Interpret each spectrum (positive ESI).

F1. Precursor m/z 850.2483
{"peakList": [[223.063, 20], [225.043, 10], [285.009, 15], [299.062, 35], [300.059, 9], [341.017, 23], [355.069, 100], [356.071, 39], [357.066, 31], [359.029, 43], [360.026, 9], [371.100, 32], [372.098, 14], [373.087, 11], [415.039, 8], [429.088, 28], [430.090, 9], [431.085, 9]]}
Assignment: Likely siloxane background ion. (p = 0.95). Eluted at 627 s.

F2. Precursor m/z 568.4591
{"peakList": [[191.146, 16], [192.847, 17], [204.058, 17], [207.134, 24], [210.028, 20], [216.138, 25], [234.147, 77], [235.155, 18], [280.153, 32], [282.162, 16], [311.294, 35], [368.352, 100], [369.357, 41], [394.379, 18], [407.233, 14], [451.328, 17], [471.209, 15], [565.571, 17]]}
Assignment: Tentative composition C33H62NO6+. A better scan would help confirm this. Eluted at 498 s.

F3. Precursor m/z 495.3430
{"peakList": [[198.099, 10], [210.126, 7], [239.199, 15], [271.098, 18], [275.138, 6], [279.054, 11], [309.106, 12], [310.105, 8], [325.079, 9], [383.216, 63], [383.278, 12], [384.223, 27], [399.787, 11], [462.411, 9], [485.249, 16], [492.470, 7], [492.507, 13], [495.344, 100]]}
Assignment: Tentative composition C30H48NaO4+. A better scan would help confirm this. Eluted at 597 s.

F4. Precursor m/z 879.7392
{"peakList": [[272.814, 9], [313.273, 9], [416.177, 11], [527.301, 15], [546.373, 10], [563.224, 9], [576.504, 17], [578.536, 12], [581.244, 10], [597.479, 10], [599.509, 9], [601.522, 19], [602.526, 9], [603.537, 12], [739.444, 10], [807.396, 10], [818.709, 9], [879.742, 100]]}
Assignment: Tentative composition C57H99O6+. A better scan would help confirm this. Eluted at 548 s.

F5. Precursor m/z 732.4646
{"peakList": [[195.011, 9, "C3H8NaO8+"], [288.165, 4], [306.171, 25, "C17H24NO4+"], [307.171, 8], [324.175, 3, "C24H22N+"], [367.224, 6, "C22H32NaO3+"], [389.343, 4, "C26H45O2+"], [449.212, 3], [500.304, 3], [560.321, 6, "C29H47NNaO8+"], [579.356, 4], [593.383, 3, "C37H53O6+"], [666.388, 3], [672.449, 27, "C39H62NO8+ (loss of H5NaO2)"], [673.448, 11], [719.516, 12], [730.445, 10], [732.466, 100, "C39H67NNaO10+ precursor"]]}
Assignment: Tentative composition C39H67NNaO10+. (p = 0.57). Eluted at 548 s.

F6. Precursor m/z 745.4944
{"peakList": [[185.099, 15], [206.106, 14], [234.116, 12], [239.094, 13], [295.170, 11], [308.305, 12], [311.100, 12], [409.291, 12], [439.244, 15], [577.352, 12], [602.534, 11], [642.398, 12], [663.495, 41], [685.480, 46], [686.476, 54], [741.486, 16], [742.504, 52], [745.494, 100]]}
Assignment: Tentative composition C38H75NaO10P+. A better scan would help confirm this. Eluted at 554 s.

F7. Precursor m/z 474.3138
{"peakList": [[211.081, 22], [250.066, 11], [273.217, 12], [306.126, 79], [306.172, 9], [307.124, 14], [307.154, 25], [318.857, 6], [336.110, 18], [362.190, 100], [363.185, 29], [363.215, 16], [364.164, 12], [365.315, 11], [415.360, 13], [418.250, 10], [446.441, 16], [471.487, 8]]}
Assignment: Tentative composition C28H45NO3P+. A better scan would help confirm this. Eluted at 520 s.

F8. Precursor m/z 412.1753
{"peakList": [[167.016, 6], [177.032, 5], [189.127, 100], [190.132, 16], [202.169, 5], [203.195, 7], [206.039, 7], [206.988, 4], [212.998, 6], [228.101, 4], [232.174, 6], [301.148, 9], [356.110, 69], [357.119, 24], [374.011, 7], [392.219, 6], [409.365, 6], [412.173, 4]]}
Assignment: Likely metal adduct ion. (p = 0.54). Eluted at 543 s.

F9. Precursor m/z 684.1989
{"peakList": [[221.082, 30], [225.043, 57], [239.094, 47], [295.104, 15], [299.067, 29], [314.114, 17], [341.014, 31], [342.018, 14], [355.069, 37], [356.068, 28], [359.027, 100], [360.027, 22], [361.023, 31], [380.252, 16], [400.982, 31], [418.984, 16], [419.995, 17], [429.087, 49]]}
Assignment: Likely siloxane background ion. (p = 0.95). Eluted at 706 s.

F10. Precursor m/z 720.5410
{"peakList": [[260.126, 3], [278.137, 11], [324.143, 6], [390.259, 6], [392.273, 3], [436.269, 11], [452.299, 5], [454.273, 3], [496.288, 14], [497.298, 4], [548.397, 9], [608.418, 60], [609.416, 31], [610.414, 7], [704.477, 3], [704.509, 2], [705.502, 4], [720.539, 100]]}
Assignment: Tentative formulas, best first: C42H74NO8+, score 0.42. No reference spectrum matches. Eluted at 651 s.

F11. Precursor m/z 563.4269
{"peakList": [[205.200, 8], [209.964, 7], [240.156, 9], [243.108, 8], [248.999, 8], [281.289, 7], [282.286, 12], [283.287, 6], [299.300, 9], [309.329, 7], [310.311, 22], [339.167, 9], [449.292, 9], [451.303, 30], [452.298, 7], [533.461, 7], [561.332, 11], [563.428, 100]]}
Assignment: Tentative composition C32H60NaO6+. A better scan would help confirm this. Eluted at 631 s.

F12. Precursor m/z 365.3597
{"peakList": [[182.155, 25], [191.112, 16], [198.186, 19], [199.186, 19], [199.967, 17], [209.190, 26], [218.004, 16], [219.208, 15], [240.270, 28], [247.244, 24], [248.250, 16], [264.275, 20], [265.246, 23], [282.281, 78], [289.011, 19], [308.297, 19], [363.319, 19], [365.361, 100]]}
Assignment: Tentative composition C24H46NO+. What was isolated is the M+1 isotope of that ion. Eluted at 557 s.

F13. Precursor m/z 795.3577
{"peakList": [[225.028, 12, "C10H6N2NaO3+"], [392.286, 11, "C20H39N3NaO3+"], [408.758, 10], [409.173, 100], [410.177, 34], [411.199, 15], [420.750, 11], [434.979, 10], [440.905, 9], [450.309, 13], [497.515, 11], [506.149, 10], [526.607, 9], [534.961, 10], [553.154, 8], [559.964, 8], [585.301, 9], [712.997, 9]]}
Assignment: Tentative composition C42H52N4NaO10+. (p = 0.59). Eluted at 345 s.

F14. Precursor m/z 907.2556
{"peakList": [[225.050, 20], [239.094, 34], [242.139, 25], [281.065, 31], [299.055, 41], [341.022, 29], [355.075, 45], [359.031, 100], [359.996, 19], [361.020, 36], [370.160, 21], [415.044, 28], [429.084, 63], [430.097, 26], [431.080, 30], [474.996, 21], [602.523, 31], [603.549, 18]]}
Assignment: Likely siloxane background ion. A better scan would help confirm this. (p = 0.93). Eluted at 687 s.

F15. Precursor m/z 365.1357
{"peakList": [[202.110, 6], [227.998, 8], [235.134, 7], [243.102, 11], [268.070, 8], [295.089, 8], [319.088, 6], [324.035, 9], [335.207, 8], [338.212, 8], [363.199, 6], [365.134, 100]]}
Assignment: Tentative composition C20H22NaO5+. Eluted at 406 s.

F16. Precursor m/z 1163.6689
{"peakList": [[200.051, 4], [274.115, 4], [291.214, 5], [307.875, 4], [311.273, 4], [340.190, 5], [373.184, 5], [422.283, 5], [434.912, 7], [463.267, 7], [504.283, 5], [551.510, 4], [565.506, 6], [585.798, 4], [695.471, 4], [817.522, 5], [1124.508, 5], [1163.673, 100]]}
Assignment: Tentative composition C60H100NaO20+. Another ion of the same compound would help confirm this. Eluted at 551 s.

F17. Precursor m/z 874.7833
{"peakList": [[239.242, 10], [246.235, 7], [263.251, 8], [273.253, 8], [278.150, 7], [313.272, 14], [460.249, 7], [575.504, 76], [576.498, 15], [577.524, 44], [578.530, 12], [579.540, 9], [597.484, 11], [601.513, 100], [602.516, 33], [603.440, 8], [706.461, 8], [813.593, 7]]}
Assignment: The ion is C55H104NO6+. Eluted at 577 s.

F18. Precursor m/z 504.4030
{"peakList": [[171.151, 8], [181.100, 14, "C14H13+"], [199.113, 41], [217.127, 16], [227.106, 6, "C15H15O2+"], [245.117, 100, "C15H17O3+"], [246.117, 6], [278.141, 19], [279.144, 7], [279.237, 6], [337.097, 7], [361.851, 9], [372.254, 8], [390.262, 72, "C23H36NO4+"], [391.265, 10], [399.225, 6], [433.207, 9], [502.386, 25]]}
Assignment: Tentative composition C31H54NO4+. (p = 0.67). Eluted at 599 s.

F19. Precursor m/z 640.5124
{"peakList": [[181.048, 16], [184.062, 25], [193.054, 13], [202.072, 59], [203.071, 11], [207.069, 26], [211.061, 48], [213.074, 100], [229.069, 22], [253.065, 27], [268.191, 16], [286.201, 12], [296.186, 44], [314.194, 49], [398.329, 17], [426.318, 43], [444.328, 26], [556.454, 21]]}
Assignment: Tentative composition C37H70NO7+. A better scan would help confirm this. Eluted at 619 s.

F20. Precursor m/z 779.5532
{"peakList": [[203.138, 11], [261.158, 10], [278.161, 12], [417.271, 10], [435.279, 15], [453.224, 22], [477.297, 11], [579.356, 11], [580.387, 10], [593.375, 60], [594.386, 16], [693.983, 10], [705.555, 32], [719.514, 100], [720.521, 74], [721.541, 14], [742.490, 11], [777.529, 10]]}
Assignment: Tentative composition C40H80N2O10P+. Eluted at 599 s.

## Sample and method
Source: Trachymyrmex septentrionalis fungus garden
Acquired on: maXis
Run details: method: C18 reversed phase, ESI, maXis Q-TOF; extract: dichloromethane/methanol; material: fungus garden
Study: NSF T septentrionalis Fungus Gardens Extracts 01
